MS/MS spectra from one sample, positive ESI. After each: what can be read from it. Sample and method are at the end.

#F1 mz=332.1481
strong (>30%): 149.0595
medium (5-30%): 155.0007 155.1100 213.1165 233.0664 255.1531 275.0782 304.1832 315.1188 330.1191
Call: Tentative composition C18H22NO5+. Estimated probability 0.65. tR 0.9 min.
Peak assignments: 149.0595 C9H9O2+ (C9H13NO3 lost)

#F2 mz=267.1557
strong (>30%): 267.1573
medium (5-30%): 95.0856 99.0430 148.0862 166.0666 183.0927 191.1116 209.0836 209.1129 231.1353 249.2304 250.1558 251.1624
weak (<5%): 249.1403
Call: Tentative composition C13H24NaO4+. A better scan would help confirm this. tR 0.9 min.

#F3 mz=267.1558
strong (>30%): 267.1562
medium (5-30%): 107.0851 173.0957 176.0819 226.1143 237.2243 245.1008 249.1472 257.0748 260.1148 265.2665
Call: Tentative composition C13H24NaO4+. A better scan would help confirm this. tR 0.9 min.

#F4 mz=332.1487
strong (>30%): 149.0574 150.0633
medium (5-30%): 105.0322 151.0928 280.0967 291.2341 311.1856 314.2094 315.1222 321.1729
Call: Ion formula C18H22NO5+; adduct and structure open. A better scan would help confirm this. Much of the strong signal is not assigned to this ion. tR 1.0 min.

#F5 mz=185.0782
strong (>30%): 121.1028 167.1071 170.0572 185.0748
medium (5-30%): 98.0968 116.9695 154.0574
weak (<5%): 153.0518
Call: Mass differences fit CH4O to 153.0518. tR 1.1 min.

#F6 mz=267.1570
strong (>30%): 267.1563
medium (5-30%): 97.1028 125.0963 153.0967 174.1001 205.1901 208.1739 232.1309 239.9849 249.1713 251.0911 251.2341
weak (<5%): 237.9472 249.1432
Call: Tentative composition C15H23O4+. A better scan would help confirm this. tR 1.2 min.

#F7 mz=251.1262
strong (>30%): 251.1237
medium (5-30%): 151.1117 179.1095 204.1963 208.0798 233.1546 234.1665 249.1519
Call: Tentative composition C12H20NaO4+. A better scan would help confirm this. tR 1.2 min.

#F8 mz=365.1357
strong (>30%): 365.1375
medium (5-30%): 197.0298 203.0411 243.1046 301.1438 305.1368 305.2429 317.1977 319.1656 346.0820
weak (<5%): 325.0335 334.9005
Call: Tentative composition C20H22NaO5+. This ion alone may not settle the call. tR 1.4 min.

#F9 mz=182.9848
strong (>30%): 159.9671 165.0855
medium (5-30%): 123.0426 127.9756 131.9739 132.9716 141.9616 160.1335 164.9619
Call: Likely inorganic or metal-containing ion. A better scan would help confirm this. Estimated probability 0.77. tR 1.4 min.

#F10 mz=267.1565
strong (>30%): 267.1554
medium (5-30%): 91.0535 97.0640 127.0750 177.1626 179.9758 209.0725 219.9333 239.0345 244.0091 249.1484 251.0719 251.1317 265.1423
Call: Candidate ion formulas, none certain: C15H23O4+ 0.72. Assuming C15H23O4+: fragment formulas: 249.1484 C15H21O3+, 177.1626 C13H21+, 127.0750 C7H11O2+, 97.0640 C6H9O+, 91.0535 C7H7+. tR 1.5 min.

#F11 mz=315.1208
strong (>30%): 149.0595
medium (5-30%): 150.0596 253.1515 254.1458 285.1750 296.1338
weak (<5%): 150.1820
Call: Likely formula C18H18O5 ([M+H]+, ion C18H19O5+). A better scan would help confirm this. Estimated probability 0.84. tR 1.5 min.
Peak assignments: 149.0595 C9H9O2+ (C9H10O3 lost)
Chance of each structure for C18H18O5 [M+H]+: Diethylene glycol dibenzoate, O=C(OCCOCCOC(=O)c1ccccc1)c1ccccc1: 0.12 | none of these: 0.88

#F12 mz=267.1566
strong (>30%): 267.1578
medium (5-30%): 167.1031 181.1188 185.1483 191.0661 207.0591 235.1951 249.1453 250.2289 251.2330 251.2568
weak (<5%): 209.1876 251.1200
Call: Tentative composition C15H23O4+. A better scan would help confirm this. tR 1.5 min.

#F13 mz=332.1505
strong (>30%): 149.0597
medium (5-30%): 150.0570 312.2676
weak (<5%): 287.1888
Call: Tentative composition C18H22NO5+. Estimated probability 0.68. tR 1.5 min.
Peak assignments: 149.0597 C9H9O2+ (C9H13NO3 lost)

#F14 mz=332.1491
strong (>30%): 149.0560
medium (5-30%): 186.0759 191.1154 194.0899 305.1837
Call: Tentative composition C18H22NO5+. Much of the strong signal is not assigned to this ion. tR 1.5 min.

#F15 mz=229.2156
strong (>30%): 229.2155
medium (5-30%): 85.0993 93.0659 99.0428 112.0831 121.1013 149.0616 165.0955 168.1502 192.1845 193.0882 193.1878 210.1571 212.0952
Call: Tentative composition C14H29O2+. tR 1.6 min.

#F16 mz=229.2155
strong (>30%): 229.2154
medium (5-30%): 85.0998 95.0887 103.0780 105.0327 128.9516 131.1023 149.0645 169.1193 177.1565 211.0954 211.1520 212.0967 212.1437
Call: Tentative composition C14H29O2+. tR 1.6 min.

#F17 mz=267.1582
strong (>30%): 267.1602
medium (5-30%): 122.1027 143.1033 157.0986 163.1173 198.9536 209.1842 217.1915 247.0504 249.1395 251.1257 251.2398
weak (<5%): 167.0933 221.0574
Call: Tentative composition C15H23O4+. A better scan would help confirm this. Much of the strong signal is not assigned to this ion. tR 1.6 min.

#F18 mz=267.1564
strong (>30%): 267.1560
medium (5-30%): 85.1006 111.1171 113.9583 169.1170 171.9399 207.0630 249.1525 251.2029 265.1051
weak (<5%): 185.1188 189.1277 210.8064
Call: Fragments with one fitting formula: 111.1171 C8H15+, 85.1006 C6H13+. tR 1.6 min.

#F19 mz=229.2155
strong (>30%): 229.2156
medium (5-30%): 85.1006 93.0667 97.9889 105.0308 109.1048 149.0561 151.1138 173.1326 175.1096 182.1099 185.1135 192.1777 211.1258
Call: Tentative composition C14H29O2+. A better scan would help confirm this. Much of the strong signal is not assigned to this ion. tR 1.8 min.

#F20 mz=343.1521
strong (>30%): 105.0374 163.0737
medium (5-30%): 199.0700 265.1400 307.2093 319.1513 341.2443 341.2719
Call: Ion formula C20H23O5+; adduct and structure open. A better scan would help confirm this. Much of the strong signal is not assigned to this ion. tR 1.8 min.

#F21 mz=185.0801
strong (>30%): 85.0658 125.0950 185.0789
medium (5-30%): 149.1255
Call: Tentative composition C9H13O4+. Estimated probability 0.64. tR 1.8 min.
Peak assignments: 85.0658 C5H9O+ (C4H4O3 lost) | 185.0789 precursor

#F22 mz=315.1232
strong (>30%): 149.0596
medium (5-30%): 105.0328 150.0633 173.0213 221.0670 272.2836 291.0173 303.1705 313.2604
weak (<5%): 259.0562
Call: Likely formula C18H18O5 ([M+H]+, ion C18H19O5+). A better scan would help confirm this. Estimated probability 0.79. tR 2.0 min.
Peak assignments: 105.0328 C7H5O+ | 149.0596 C9H9O2+ (C9H10O3 lost)
Chance of each structure for C18H18O5 [M+H]+: Diethylene glycol dibenzoate, O=C(OCCOCCOC(=O)c1ccccc1)c1ccccc1: 0.12 | none of these: 0.88

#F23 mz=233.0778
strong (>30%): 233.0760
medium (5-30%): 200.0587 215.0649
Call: Tentative composition C11H14NaO4+. A better scan would help confirm this. tR 2.0 min.

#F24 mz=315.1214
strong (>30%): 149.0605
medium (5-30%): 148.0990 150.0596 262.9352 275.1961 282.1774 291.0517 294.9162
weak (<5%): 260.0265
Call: [M+H]+ of C18H18O5; best candidate, uncertain: Diethylene glycol dibenzoate, O=C(OCCOCCOC(=O)c1ccccc1)c1ccccc1. A better scan would help confirm this. Estimated probability 0.55. tR 2.1 min.
Peak assignments: 149.0605 C9H9O2+ (C9H10O3 lost)
Chance of each structure for C18H18O5 [M+H]+: Diethylene glycol dibenzoate, O=C(OCCOCCOC(=O)c1ccccc1)c1ccccc1: 0.55 | none of these: 0.45

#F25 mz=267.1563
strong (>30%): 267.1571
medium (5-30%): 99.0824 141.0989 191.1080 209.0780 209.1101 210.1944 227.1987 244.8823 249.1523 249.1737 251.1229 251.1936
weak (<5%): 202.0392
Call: Tentative composition C15H23O4+. A better scan would help confirm this. tR 2.2 min.

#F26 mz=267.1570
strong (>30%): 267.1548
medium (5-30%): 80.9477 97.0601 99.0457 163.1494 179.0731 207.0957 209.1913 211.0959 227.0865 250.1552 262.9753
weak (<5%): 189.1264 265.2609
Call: Mass differences fit C4H8 to 211.0959. tR 2.2 min.

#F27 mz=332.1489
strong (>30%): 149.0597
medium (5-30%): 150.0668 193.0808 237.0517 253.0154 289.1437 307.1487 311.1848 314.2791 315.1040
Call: Likely formula C18H18O5 ([M+NH4]+, ion C18H22NO5+). A better scan would help confirm this. Estimated probability 0.71. tR 2.2 min.
Peak assignments: 149.0597 C9H9O2+ (C9H13NO3 lost) | 289.1437 C17H21O4+ (HNCO lost)
Chance of each structure for C18H18O5 [M+NH4]+: Diethylene glycol dibenzoate, O=C(OCCOCCOC(=O)c1ccccc1)c1ccccc1: 0.32 | none of these: 0.68

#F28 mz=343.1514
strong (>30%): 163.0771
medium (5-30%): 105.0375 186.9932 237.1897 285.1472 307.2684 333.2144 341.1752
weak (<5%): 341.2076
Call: Ion formula C20H23O5+; adduct and structure open. A better scan would help confirm this. Much of the strong signal is not assigned to this ion. tR 2.4 min.

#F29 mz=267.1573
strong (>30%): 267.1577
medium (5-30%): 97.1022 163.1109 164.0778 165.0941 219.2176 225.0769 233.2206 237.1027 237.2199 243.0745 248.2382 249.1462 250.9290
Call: Tentative composition C15H23O4+. A better scan would help confirm this. tR 2.4 min.

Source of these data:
Mass spectrometer: maXis
Preparation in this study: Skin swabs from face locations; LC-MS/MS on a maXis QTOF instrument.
Run type: pooled QC
Project: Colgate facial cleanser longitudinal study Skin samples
